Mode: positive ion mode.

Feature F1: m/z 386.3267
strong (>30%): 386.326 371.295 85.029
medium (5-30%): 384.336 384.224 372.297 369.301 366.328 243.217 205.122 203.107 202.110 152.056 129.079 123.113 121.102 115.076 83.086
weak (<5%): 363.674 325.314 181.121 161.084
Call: Ion formula probably C22H44NO4+. Eluted at 429 s.

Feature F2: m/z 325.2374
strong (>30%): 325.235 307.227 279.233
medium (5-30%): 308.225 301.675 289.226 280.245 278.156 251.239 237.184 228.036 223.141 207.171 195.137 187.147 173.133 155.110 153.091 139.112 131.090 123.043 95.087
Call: Precursor loses H2O to 307.227, CH2O2 to 279.233. Low-mass fragments fit 153.091 C9H13O2+, 139.112 C9H15O+. No formula scored well. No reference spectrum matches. Eluted at 430 s.

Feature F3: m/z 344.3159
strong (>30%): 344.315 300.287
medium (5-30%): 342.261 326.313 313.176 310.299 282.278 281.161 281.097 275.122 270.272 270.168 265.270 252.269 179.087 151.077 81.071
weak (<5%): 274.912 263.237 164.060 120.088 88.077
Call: Ion formula probably C20H42NO3+. Eluted at 428 s.

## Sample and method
Organism: Mus musculus
Acquired on: Bruker impact HD (Q-TOF)
This injection: time: embryonic day 17.5; material: cecum
Study: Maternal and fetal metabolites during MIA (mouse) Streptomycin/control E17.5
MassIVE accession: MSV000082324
